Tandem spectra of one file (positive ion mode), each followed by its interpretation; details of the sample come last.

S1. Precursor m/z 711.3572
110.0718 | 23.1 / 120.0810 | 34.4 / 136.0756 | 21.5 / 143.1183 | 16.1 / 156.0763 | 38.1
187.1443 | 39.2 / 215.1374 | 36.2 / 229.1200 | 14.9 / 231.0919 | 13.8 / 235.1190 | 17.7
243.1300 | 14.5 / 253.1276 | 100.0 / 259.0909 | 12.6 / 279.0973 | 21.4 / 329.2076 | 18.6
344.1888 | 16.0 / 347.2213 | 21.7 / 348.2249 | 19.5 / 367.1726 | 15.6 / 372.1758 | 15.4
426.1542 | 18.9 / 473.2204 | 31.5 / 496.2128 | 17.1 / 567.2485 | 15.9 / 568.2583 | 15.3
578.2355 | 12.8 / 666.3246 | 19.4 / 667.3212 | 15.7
Fragments with one fitting formula: 143.1183 C7H15N2O+, 136.0756 C8H10NO+, 120.0810 C8H10N+. Commonly read as 136.0756 (tyrosine immonium), 120.0810 (phenylalanine immonium), though other structures fit. tR 3.8 min.

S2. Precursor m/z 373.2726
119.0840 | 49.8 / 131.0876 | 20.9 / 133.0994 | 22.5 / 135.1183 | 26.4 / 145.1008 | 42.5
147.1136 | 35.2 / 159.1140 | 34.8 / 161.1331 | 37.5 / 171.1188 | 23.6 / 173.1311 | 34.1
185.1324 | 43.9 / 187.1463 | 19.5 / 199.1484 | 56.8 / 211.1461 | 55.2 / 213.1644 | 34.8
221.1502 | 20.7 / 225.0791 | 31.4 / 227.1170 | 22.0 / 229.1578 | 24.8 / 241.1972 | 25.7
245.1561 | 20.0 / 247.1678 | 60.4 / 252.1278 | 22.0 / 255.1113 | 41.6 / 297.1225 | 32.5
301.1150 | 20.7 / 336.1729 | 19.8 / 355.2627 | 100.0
Ion formula C24H37O3+; adduct and structure open. tR 3.6 min.

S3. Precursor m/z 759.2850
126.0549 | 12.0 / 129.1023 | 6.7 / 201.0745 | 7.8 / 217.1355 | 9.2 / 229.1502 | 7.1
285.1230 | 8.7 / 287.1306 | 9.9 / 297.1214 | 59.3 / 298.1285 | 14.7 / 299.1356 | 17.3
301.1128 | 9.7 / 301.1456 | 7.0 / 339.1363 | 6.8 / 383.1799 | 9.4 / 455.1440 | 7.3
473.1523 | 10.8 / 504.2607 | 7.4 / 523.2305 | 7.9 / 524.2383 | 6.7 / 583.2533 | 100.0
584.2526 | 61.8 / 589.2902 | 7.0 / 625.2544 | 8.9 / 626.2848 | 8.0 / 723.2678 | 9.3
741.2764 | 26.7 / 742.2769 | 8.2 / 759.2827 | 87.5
Likely formula C39H42N4O12 ([M+H]+, ion C39H43N4O12+). Class: Tetrapyrroles and derivatives. Confidence 0.75. tR 3.6 min.
Peaks:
126.0549 = C6H8NO2+
129.1023 = C6H13N2O+
285.1230 = C16H17N2O3+
297.1214 = C17H17N2O3+
298.1285 = C14H20NO6+
504.2607 = C33H34N3O2+
583.2533 = C33H35N4O6+
625.2544 = C36H37N2O8+
626.2848 = C36H40N3O7+
741.2764 = C39H41N4O11+ (loss of H2O)
759.2827 = precursor

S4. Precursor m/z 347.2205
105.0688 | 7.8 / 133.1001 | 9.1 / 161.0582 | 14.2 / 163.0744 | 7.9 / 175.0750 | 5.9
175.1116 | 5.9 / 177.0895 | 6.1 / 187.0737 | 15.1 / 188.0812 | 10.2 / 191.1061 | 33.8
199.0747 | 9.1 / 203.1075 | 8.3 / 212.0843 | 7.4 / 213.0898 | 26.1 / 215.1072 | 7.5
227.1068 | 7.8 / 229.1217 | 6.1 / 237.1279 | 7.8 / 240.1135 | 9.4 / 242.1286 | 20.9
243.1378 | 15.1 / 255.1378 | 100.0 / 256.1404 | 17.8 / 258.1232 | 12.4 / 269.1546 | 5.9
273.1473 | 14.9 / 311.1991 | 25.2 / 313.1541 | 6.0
Best ion formula, uncertain: C21H31O4+. Confidence 0.69. tR 3.9 min.
Chance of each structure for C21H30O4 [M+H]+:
CCC(O)CCc1cc(O)c2c(c1)OC(C)(C)C1CCC(CO)=CC21 (0.18)
C=C(C)C1CCC(CO)=CC1c1c(O)cc(CCCC(C)O)cc1O (0.10)
something else (0.72)
Peaks:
105.0688 = C8H9+
133.1001 = C10H13+
161.0582 = C10H9O2+
163.0744 = C10H11O2+
175.0750 = C11H11O2+
175.1116 = C12H15O+
177.0895 = C11H13O2+
187.0737 = C12H11O2+
188.0812 = C12H12O2+•
191.1061 = C12H15O2+
229.1217 = C15H17O2+
242.1286 = C16H18O2+•
243.1378 = C16H19O2+
258.1232 = C16H18O3+•
273.1473 = C17H21O3+ (loss of C4H10O)
311.1991 = C21H27O2+ (loss of 2 H2O)

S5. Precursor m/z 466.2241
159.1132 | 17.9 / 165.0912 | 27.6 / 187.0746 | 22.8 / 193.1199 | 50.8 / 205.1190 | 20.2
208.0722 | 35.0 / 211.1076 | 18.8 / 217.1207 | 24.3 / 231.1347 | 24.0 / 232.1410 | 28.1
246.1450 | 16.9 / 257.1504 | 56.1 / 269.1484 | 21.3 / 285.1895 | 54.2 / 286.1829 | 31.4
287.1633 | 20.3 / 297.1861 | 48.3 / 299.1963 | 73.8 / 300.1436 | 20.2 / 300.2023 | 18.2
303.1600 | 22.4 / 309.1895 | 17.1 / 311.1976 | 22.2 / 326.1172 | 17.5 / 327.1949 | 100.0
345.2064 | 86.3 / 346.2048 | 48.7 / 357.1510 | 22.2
Likely formula C24H35NO6S ([M+H]+, ion C24H36NO6S+). This scan alone may not settle the call. Confidence 0.78. tR 3.9 min.
Chance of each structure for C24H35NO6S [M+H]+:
CCCCCc1cc(O)c2c(c1)OC(C)(C)C1CCC(C(=O)O)C(SCC(N)C(=O)O)C21 (in silico) (0.10)
something else (0.90)
Peaks:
165.0912 = C10H13O2+
187.0746 = C12H11O2+
193.1199 = C12H17O2+
208.0722 = C11H12O4+•
217.1207 = C14H17O2+
257.1504 = C17H21O2+
286.1829 = C15H28NO2S+
287.1633 = C18H23O3+
297.1861 = C17H29O2S+
303.1600 = C15H27O4S+
309.1895 = C17H27NO4+•
311.1976 = C21H27O2+
326.1172 = C16H22O5S+•
346.2048 = C17H32NO4S+
357.1510 = C21H25O3S+

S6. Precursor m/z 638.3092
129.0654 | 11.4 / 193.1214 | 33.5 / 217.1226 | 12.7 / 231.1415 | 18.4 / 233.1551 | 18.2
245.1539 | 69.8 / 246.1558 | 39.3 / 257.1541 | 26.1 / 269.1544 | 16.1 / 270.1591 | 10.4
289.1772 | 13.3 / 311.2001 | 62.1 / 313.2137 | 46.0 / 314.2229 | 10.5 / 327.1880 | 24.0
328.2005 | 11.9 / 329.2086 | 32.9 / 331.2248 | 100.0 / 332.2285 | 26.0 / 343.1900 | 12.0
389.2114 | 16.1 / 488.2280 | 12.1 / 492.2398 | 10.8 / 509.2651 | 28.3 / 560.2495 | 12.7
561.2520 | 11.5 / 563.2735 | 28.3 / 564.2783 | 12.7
Mass differences fit C2H5NO2 to 563.2735, C5H7NO3 to 509.2651. tR 3.9 min.

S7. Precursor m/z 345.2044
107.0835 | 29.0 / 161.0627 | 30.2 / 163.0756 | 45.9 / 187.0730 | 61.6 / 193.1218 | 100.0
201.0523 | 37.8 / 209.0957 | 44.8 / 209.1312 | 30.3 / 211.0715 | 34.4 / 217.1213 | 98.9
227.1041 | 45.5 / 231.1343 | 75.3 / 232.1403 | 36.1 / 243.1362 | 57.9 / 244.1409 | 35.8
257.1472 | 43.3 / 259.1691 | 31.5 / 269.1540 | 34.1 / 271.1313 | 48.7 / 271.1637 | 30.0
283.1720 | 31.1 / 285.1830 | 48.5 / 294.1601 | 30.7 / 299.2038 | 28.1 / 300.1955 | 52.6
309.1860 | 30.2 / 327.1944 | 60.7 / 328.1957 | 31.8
Likely formula C21H28O4 ([M+H]+, ion C21H29O4+). Confidence 0.90. tR 3.6 min.
Chance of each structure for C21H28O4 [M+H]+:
11-Nor-9-carboxy-.DELTA.9-THC, CCCCCc1cc(O)c2c(c1)OC(C)(C)C1CCC(C(=O)O)=CC21 (0.36)
C=C(C)C1CCC(C(=O)O)=CC1c1c(O)cc(CCCCC)cc1O (0.07)
Triptobenzene H, COc1c(C(C)C)cc(O)c2c1CCC1C(C)=C(C(=O)O)CCC21C (0.05)
something else (0.52)
Peaks:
163.0756 = C10H11O2+
187.0730 = C12H11O2+
193.1218 = C12H17O2+
201.0523 = C12H9O3+
209.1312 = C16H17+
217.1213 = C14H17O2+
227.1041 = C15H15O2+
243.1362 = C16H19O2+
259.1691 = C17H23O2+ (loss of C4H6O2)
269.1540 = C18H21O2+ (loss of C3H8O2)
271.1313 = C17H19O3+ (loss of C4H10O)
285.1830 = C19H25O2+ (loss of C2H4O2)
294.1601 = C20H22O2+•
327.1944 = C21H27O3+ (loss of H2O)

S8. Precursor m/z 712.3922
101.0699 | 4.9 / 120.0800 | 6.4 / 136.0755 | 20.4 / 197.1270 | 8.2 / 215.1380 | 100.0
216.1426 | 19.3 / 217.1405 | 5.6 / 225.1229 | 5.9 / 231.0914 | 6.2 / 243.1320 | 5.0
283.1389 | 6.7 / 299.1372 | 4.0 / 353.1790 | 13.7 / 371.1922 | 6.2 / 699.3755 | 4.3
Fragments with one fitting formula: 136.0755 C8H10NO+, 120.0800 C8H10N+. Commonly read as 136.0755 (tyrosine immonium), though other structures fit. tR 3.6 min.

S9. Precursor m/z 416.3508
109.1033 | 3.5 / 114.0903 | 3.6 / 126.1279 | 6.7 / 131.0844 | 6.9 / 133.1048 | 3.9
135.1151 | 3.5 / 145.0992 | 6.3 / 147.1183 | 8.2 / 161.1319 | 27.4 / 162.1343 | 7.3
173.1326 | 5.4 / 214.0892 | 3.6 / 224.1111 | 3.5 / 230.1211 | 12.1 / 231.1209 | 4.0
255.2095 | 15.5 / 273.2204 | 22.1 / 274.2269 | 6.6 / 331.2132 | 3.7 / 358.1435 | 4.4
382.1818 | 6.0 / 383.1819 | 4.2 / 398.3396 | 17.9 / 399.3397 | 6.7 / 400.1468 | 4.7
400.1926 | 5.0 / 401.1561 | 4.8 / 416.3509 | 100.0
[M+H]+ of C27H45NO2; best candidate, uncertain: Tomatidine, CC1CCC2(NC1)OC1CC3C4CCC5CC(O)CCC5(C)C4CCC3(C)C1C2C. Class: Steroids and steroid derivatives. Confidence 0.56. tR 3.9 min.
Chance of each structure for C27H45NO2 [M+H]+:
Tomatidine, CC1CCC2(NC1)OC1CC3C4CCC5CC(O)CCC5(C)C4CCC3(C)C1C2C (0.56)
C=C(CN)CCC1OC2CC3C4CCC5CC(O)CCC5(C)C4CCC3(C)C2C1C (0.06)
something else (0.38)
Peaks:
114.0903 = C6H12NO+
126.1279 = C8H16N+
131.0844 = C10H11+
135.1151 = C10H15+
145.0992 = C11H13+
161.1319 = C12H17+
173.1326 = C13H17+
255.2095 = C19H27+
273.2204 = C19H29O+
274.2269 = C19H30O+•
398.3396 = C27H44NO+ (loss of H2O)
416.3509 = precursor

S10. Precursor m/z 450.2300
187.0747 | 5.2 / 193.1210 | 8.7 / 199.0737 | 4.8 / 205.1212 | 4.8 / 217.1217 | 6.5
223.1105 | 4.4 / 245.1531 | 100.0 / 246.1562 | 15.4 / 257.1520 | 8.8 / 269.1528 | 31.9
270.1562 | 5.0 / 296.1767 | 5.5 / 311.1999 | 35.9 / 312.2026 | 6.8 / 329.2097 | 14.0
Best ion formula, uncertain: C24H36NO5S+. Confidence 0.62. tR 3.8 min.
Peaks:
187.0747 = C12H11O2+
193.1210 = C12H17O2+
199.0737 = C13H11O2+
205.1212 = C13H17O2+
217.1217 = C14H17O2+
223.1105 = C16H15O+
245.1531 = C16H21O2+
257.1520 = C17H21O2+
269.1528 = C18H21O2+
329.2097 = C21H29O3+

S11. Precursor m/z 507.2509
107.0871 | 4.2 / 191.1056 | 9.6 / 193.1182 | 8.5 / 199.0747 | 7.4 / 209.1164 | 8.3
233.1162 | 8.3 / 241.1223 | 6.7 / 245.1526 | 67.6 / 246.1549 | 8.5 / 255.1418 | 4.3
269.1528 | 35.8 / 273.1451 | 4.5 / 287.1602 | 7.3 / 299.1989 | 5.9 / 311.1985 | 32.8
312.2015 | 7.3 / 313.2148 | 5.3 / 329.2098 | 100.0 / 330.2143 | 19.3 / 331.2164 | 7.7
Tentative formulas, best first: C26H39N2O6S+ 0.13. tR 3.8 min.

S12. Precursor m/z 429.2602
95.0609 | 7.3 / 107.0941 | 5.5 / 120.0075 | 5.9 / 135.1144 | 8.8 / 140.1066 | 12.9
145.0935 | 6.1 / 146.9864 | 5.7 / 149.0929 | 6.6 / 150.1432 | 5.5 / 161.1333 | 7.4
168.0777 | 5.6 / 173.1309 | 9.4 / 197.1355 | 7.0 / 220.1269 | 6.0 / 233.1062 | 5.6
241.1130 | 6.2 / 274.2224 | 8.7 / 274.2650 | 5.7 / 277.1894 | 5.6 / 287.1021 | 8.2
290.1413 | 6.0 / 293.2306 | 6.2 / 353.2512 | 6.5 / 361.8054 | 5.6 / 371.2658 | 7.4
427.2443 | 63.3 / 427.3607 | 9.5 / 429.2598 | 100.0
Best ion formula, uncertain: C24H38NaO5+. This scan alone may not settle the call. tR 3.8 min.

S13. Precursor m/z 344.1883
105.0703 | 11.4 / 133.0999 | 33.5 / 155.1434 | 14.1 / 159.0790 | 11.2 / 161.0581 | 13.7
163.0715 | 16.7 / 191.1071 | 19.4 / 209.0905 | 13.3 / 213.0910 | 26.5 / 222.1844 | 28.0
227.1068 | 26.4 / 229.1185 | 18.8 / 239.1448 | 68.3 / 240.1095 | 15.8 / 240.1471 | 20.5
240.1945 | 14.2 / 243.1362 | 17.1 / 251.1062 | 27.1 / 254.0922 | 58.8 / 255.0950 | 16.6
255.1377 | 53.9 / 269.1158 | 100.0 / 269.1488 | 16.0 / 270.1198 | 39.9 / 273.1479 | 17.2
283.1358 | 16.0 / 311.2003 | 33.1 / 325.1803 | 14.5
Fragments with one fitting formula: 155.1434 C10H19O+, 133.0999 C10H13+, 105.0703 C8H9+. tR 3.9 min.

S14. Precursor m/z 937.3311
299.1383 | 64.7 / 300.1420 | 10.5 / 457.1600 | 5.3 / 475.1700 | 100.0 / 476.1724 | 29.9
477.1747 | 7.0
Tentatively Bilirubin diglucuronide, C=CC1=C(C)C(=Cc2[nH]c(Cc3[nH]c(C=C4NC(=O)C(C)=C4C=C)c(C)c3CCC(=O)OC3OC(C(=O)O)C(O)C(O)C3O)c(CCC(=O)OC3OC(C(=O)O)C(O)C(O)C3O)c2C)NC1=O or a related isomer (C45H52N4O18, [M+H]+). Confidence 0.52. tR 3.6 min.
Chance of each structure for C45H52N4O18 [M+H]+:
Bilirubin diglucuronide, C=CC1=C(C)C(=Cc2[nH]c(Cc3[nH]c(C=C4NC(=O)C(C)=C4C=C)c(C)c3CCC(=O)OC3OC(C(=O)O)C(O)C(O)C3O)c(CCC(=O)OC3OC(C(=O)O)C(O)C(O)C3O)c2C)NC1=O (0.30)
C=CC1=C(C)C(OC(=O)C2OC(O)C(O)C(O)C2O)=NC1=Cc1[nH]c(Cc2[nH]c(C=C3N=C(OC(=O)C4OC(O)C(O)C(O)C4O)C(C=C)=C3C)c(C)c2CCC(=O)O)c(CCC(=O)O)c1C (0.04)
something else (0.66)
Peaks:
299.1383 = C17H19N2O3+

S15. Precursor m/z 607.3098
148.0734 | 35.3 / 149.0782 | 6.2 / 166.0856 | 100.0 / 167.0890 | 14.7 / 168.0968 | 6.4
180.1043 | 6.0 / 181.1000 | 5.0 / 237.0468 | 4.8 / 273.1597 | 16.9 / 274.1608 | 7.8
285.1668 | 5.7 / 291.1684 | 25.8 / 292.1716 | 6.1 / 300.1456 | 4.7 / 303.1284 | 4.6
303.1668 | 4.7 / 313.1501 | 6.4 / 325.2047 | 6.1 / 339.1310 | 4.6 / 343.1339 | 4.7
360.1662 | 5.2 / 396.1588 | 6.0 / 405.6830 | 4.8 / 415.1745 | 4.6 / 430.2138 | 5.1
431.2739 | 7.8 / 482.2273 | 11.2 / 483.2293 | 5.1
Best ion formula, uncertain: C33H43N4O7+. Class: Tetrapyrroles and derivatives. Confidence 0.88. tR 3.6 min.
Peaks:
166.0856 = C9H12NO2+
168.0968 = C4H14N3O4+
181.1000 = C14H13+
237.0468 = C5H9N4O7+
273.1597 = C16H21N2O2+
291.1684 = C16H23N2O3+
303.1284 = C11H19N4O6+
313.1501 = C13H21N4O5+
325.2047 = C12H29N4O6+
339.1310 = C19H19N2O4+
430.2138 = C31H28NO+

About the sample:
Species: Homo sapiens
Acquired on: maXis
Preparation in this study: C18 reversed-phase LC-MS/MS, positive polarity, maXis instrument.
Sample: material: stool; clinical group: inflammatory bowel disease; method: C18 LC-MS/MS, positive mode, maXis
Dataset: IBD Biobank Stool Samples - C18-LC-MS/MS Positive Polarity
MassIVE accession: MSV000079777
